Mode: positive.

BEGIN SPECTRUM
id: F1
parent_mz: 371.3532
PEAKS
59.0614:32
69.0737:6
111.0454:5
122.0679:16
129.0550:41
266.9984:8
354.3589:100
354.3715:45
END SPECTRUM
Small ions: 111.0454 C6H7O2+, 59.0614 C2H7N2+. Observed at 5.2 min.

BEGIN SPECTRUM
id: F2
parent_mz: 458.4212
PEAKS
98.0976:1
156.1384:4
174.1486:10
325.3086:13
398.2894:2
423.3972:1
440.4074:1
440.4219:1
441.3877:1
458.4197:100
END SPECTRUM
Best ion formula, uncertain: C27H56NO4+. This scan alone may not settle the call. Observed at 5.1 min.

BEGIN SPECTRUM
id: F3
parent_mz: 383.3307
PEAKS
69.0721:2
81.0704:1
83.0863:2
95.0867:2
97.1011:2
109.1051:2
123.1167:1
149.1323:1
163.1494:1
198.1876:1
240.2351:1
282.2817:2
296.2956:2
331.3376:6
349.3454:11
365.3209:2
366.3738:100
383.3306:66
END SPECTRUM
Best ion formula, uncertain: C27H43O+. The call may need more than this one scan. Much of the strong signal is not assigned to this ion. Observed at 5.5 min.

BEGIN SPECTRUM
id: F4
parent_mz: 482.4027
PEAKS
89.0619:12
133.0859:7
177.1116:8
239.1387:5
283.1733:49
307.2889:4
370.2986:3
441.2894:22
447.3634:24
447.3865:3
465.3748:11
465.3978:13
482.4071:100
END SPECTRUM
Best ion formula, uncertain: C25H56NO7+. This scan alone may not settle the call. Observed at 5.1 min.

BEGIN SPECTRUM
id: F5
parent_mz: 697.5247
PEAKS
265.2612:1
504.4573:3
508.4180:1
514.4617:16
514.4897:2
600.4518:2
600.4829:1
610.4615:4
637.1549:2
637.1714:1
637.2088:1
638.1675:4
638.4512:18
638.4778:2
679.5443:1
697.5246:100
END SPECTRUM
Likely the lipid SM 32:1;O2 (C37H75N2O6P, [M+Na]+). Confidence 0.83. Observed at 5.2 min.
Annotated peaks: m/z 697.5246 precursor; m/z 638.4512 C34H66NNaO6P+ (C3H9N lost); m/z 508.4180 C34H54NO2+

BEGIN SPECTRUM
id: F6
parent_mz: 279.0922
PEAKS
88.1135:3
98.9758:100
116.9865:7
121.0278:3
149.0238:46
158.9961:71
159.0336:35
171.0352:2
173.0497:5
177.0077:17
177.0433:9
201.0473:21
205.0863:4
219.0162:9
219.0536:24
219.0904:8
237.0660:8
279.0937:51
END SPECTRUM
The ion is C18H16OP+. Much of the strong signal is not assigned to this ion. Observed at 5.3 min.

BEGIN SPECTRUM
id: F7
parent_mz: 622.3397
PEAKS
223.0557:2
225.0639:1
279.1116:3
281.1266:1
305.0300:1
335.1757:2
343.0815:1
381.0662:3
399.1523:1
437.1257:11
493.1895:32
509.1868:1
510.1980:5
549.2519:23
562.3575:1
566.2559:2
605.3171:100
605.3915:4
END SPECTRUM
[M+NH4]+ of C33H50O6P2, probably Bis (2,4-di-tert-butylphenyl) pentaerythritol diphosphite, CC(C)(C)c1ccc(OP2OCC3(CO2)COP(Oc2ccc(C(C)(C)C)cc2C(C)(C)C)OC3)c(C(C)(C)C)c1. Confidence 0.71. Observed at 5.2 min.
Annotated peaks: m/z 605.3171 C33H51O6P2+ (NH3 lost); m/z 549.2519 C29H43O6P2+ (C4H11N lost); m/z 493.1895 C25H35O6P2+
Structure candidates for C33H50O6P2 [M+NH4]+, most likely first: Bis (2,4-di-tert-butylphenyl) pentaerythritol diphosphite, CC(C)(C)c1ccc(OP2OCC3(CO2)COP(Oc2ccc(C(C)(C)C)cc2C(C)(C)C)OC3)c(C(C)(C)C)c1 0.71; none of these 0.29

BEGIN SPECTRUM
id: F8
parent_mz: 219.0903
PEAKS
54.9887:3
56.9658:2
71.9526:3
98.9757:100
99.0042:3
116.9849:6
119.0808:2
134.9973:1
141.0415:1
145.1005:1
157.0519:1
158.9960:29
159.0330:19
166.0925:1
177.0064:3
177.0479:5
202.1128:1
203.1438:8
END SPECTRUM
Likely metal adduct ion. Confidence 0.71. Observed at 5.5 min.

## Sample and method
Sample origin: Rattus norvegicus
Study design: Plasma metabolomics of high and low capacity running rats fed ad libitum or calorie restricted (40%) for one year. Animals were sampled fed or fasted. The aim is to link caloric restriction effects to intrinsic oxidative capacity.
This injection: genotype: low capacity runner; feeding state: Fed; treatment: caloric restriction 40%; method: reversed phase LC-QTOF; time: 52 weeks of diet; material: plasma
Title: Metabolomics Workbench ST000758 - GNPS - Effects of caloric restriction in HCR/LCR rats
